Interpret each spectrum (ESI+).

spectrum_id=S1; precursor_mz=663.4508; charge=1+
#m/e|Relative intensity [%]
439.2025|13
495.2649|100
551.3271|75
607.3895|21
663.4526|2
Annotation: Tentatively Tris(2,4-di-tert-butylphenyl)phosphate, CC(C)(C)c1ccc(OP(=O)(Oc2ccc(C(C)(C)C)cc2C(C)(C)C)Oc2ccc(C(C)(C)C)cc2C(C)(C)C)c(C(C)(C)C)c1 (C42H63O4P, [M+H]+). Likely class: Organic phosphoric acids and derivatives. Eluted at 77.4 min.
Possible structures for C42H63O4P [M+H]+ (probability): 0.54 Tris(2,4-di-tert-butylphenyl)phosphate, CC(C)(C)c1ccc(OP(=O)(Oc2ccc(C(C)(C)C)cc2C(C)(C)C)Oc2ccc(C(C)(C)C)cc2C(C)(C)C)c(C(C)(C)C)c1; 0.04 tris(3,5-ditert-butylphenyl) phosphate, CC(C)(C)c1cc(OP(=O)(Oc2cc(C(C)(C)C)cc(C(C)(C)C)c2)Oc2cc(C(C)(C)C)cc(C(C)(C)C)c2)cc(C(C)(C)C)c1; 0.42 none of these
Annotated peaks: 439.2025 = C26H32O4P+; 495.2649 = C30H40O4P+ (loss of C12H24); 551.3271 = C34H48O4P+ (loss of C8H16); 607.3895 = C38H56O4P+ (loss of C4H8); 663.4526 = C42H64O4P+ precursor

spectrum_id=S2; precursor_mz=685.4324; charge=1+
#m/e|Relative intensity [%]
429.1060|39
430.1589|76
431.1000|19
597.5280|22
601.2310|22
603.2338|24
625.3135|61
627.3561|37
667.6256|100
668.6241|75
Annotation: Composition C42H63NaO4P+; not identified further. Another ion of the same compound would help confirm this. Eluted at 78.7 min.

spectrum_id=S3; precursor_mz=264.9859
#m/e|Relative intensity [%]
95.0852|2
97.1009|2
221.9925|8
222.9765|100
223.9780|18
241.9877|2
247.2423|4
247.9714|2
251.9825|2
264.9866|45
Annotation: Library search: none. Candidate ion formulas, none certain: C4H11O9P2+ 0.14. Neutral losses: C2H2O to 222.9765. Eluted at 78.2 min.

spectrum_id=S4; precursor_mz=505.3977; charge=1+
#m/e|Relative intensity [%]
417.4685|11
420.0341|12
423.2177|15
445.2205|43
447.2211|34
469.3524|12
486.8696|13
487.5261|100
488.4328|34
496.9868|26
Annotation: Ion formula probably C30H53N2O4+. A better scan would help confirm this. Much of the strong signal is not assigned to this ion. Eluted at 78.6 min.

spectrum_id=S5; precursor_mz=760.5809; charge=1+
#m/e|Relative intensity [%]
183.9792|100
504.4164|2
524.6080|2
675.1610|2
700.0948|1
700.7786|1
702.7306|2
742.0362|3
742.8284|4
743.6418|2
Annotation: Probably PC 34:1, C42H82NO8P, as [M+H]+. A better scan would help confirm this. Eluted at 78.2 min.

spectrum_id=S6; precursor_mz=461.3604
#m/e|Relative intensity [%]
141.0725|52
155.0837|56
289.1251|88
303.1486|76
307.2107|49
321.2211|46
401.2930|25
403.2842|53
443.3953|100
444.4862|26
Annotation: Ion formula probably C29H49O4+. A better scan would help confirm this. Much of the strong signal is not assigned to this ion. Eluted at 77.9 min.

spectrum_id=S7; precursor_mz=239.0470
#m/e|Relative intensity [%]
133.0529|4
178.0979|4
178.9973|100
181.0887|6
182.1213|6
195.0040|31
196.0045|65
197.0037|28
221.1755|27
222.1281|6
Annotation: Likely inorganic or metal-containing ion. A better scan would help confirm this. Eluted at 78.3 min.

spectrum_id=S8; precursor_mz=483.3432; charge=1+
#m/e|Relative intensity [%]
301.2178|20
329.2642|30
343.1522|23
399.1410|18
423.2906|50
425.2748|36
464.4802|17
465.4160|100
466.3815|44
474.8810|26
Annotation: Ion formula probably C29H48NaO4+. A better scan would help confirm this. Eluted at 78.3 min.

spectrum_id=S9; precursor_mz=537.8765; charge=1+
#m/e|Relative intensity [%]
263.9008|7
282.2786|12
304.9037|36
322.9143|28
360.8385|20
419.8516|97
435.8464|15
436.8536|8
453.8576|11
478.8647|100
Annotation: Likely inorganic or metal-containing ion. Eluted at 78.2 min.

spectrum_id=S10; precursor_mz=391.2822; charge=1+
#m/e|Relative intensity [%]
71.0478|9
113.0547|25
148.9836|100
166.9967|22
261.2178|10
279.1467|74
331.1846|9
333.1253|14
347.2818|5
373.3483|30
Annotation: Ion formula probably C24H39O4+. Much of the strong signal is not assigned to this ion. Eluted at 78.2 min.

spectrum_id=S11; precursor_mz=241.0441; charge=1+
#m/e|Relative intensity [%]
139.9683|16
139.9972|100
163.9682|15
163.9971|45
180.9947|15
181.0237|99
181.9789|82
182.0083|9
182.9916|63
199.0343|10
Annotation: Likely inorganic or metal-containing ion. A better scan would help confirm this. Eluted at 78.4 min.

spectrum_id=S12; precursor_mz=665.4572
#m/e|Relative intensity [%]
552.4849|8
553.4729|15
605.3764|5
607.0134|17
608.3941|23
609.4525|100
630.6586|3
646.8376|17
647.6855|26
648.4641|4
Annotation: Ion formula probably C42H64O4P+. What was isolated is the M+2 isotope of that ion. Eluted at 78.1 min.

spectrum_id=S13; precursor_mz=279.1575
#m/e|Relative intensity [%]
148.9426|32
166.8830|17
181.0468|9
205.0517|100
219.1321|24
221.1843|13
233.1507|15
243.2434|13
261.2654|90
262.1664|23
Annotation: Ion formula probably C16H23O4+. Much of the strong signal is not assigned to this ion. Eluted at 77.8 min.

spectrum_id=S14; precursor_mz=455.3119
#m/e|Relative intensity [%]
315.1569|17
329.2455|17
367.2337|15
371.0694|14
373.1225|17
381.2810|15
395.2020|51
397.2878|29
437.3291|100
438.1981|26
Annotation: Ion formula probably C27H44NaO4+. Another ion of the same compound would help confirm this. Eluted at 77.3 min.

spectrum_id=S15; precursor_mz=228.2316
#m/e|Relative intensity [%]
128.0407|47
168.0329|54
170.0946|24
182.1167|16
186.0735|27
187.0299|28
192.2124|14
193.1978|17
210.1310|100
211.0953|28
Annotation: Ion formula probably C14H30NO+. A better scan would help confirm this. Much of the strong signal is not assigned to this ion. Eluted at 78.8 min.

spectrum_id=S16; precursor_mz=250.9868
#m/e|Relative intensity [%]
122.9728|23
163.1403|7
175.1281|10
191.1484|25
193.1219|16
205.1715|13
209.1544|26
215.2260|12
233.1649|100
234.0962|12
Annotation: Likely inorganic or metal-containing ion. A better scan would help confirm this. Eluted at 77.7 min.

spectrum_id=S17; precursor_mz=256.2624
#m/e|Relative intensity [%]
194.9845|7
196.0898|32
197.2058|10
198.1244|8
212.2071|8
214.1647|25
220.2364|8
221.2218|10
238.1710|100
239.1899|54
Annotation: Composition C16H34NO+; not identified further. A better scan would help confirm this. Much of the strong signal is not assigned to this ion. Eluted at 77.7 min.

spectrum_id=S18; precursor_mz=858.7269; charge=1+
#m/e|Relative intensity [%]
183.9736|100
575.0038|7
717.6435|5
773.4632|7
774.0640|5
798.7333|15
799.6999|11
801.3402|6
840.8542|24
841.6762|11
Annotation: Ion formula probably C50H101NO7P+. Another ion of the same compound would help confirm this. Much of the strong signal is not assigned to this ion. Eluted at 77.5 min.

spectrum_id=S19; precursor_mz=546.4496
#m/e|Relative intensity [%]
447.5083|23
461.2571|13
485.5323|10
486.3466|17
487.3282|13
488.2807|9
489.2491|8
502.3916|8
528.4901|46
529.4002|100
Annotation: Ion formula probably C34H60NO4+. A better scan would help confirm this. Much of the strong signal is not assigned to this ion. Eluted at 78.7 min.

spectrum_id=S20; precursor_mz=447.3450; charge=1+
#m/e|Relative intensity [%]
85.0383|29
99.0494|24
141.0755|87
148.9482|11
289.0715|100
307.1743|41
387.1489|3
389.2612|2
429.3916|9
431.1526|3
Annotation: Ion formula probably C28H47O4+. A better scan would help confirm this. Much of the strong signal is not assigned to this ion. Eluted at 77.4 min.

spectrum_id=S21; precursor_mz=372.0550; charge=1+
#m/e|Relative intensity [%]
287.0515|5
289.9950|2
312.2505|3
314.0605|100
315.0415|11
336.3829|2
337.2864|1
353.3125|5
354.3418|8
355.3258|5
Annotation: Likely inorganic or metal-containing ion. A better scan would help confirm this. Eluted at 77.6 min.

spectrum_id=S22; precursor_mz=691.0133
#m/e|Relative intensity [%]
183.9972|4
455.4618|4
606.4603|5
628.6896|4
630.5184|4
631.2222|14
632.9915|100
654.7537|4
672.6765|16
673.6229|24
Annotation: Likely inorganic or metal-containing ion. A better scan would help confirm this. Eluted at 78.5 min.

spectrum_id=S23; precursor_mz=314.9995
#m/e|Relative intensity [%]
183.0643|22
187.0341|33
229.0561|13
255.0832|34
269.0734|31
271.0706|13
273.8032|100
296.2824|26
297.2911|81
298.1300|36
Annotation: Likely inorganic or metal-containing ion. A better scan would help confirm this. Eluted at 77.5 min.

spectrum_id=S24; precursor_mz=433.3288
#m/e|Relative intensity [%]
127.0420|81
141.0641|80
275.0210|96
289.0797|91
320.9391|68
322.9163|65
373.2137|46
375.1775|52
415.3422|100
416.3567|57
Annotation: Ion formula probably C27H45O4+. Much of the strong signal is not assigned to this ion. Eluted at 77.7 min.

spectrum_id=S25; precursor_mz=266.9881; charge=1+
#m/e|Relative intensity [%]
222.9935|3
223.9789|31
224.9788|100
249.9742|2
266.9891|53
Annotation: Likely inorganic or metal-containing ion. Eluted at 78.1 min.

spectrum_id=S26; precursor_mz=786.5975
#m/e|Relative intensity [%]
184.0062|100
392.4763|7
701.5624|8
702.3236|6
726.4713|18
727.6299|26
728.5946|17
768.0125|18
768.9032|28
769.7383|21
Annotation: Ion formula probably C44H85NO8P+. Likely class: Glycerophospholipids. Eluted at 78.0 min.
Annotated peaks: 728.5946 = C42H83NO6P+ (loss of C2H2O2)

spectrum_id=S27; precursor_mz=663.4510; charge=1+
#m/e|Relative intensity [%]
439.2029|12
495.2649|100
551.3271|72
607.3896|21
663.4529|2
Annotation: Tentatively Tris(2,4-di-tert-butylphenyl)phosphate, CC(C)(C)c1ccc(OP(=O)(Oc2ccc(C(C)(C)C)cc2C(C)(C)C)Oc2ccc(C(C)(C)C)cc2C(C)(C)C)c(C(C)(C)C)c1 (C42H63O4P, [M+H]+). Likely class: Organic phosphoric acids and derivatives. Eluted at 78.6 min.
Possible structures for C42H63O4P [M+H]+ (probability): 0.54 Tris(2,4-di-tert-butylphenyl)phosphate, CC(C)(C)c1ccc(OP(=O)(Oc2ccc(C(C)(C)C)cc2C(C)(C)C)Oc2ccc(C(C)(C)C)cc2C(C)(C)C)c(C(C)(C)C)c1; 0.04 tris(3,5-ditert-butylphenyl) phosphate, CC(C)(C)c1cc(OP(=O)(Oc2cc(C(C)(C)C)cc(C(C)(C)C)c2)Oc2cc(C(C)(C)C)cc(C(C)(C)C)c2)cc(C(C)(C)C)c1; 0.42 none of these
Annotated peaks: 439.2029 = C26H32O4P+; 495.2649 = C30H40O4P+ (loss of C12H24); 551.3271 = C34H48O4P+ (loss of C8H16); 607.3896 = C38H56O4P+ (loss of C4H8); 663.4529 = C42H64O4P+ precursor

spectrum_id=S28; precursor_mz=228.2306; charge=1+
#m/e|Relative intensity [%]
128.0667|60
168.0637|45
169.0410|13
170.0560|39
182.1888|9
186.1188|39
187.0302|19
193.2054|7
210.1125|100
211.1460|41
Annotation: Ion formula probably C14H30NO+. A better scan would help confirm this. Much of the strong signal is not assigned to this ion. Eluted at 77.3 min.

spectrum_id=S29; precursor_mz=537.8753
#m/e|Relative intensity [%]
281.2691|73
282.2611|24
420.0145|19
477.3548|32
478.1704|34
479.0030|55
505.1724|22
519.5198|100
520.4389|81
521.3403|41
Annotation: Likely inorganic or metal-containing ion. A better scan would help confirm this. Eluted at 77.2 min.

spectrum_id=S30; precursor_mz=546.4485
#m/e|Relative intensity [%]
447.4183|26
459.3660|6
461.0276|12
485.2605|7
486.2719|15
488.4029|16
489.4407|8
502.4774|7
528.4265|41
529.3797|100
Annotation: Ion formula probably C34H60NO4+. A better scan would help confirm this. Much of the strong signal is not assigned to this ion. Eluted at 77.3 min.

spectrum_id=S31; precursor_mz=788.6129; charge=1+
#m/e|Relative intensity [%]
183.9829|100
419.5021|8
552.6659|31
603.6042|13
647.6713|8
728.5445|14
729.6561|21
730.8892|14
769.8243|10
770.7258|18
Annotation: Ion formula probably C44H87NO8P+. A better scan would help confirm this. Much of the strong signal is not assigned to this ion. Eluted at 78.0 min.

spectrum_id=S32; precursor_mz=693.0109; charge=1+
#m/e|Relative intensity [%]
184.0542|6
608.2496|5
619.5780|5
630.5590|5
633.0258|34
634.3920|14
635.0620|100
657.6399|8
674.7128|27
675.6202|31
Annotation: Likely inorganic or metal-containing ion. A better scan would help confirm this. Eluted at 77.7 min.

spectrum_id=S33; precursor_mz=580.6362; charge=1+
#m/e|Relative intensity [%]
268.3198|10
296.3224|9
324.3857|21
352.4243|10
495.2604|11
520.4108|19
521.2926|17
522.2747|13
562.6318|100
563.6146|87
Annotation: Ion formula probably C39H82NO+. Eluted at 78.4 min.

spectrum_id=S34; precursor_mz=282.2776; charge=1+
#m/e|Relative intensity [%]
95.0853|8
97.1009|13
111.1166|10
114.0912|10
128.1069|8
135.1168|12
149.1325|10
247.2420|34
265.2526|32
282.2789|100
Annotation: A weak lead: FA 18:1 amide, C18H35NO, [M+H]+. Eluted at 78.1 min.
Annotated peaks: 95.0853 = C7H11+ (loss of C11H25NO); 97.1009 = C7H13+ (loss of C11H23NO); 111.1166 = C8H15+ (loss of C10H21NO); 114.0912 = C6H12NO+ (loss of C12H24); 128.1069 = C7H14NO+ (loss of C11H22); 135.1168 = C10H15+ (loss of C8H21NO); 149.1325 = C11H17+ (loss of C7H19NO); 247.2420 = C18H31+ (loss of H2O + NH3); 265.2526 = C18H33O+ (loss of NH3); 282.2789 = C18H36NO+ precursor

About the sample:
Sample origin: Homo sapiens
MS platform: LTQ Orbitrap Velos
Study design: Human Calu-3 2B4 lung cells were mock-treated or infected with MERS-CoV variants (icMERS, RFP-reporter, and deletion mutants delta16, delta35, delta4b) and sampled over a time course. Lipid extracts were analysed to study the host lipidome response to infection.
Method: lipidomics, positive mode
Treatment: icMERS-CoV infection
Time: 12 hours
Material: Calu-3 2B4 cells
Dataset: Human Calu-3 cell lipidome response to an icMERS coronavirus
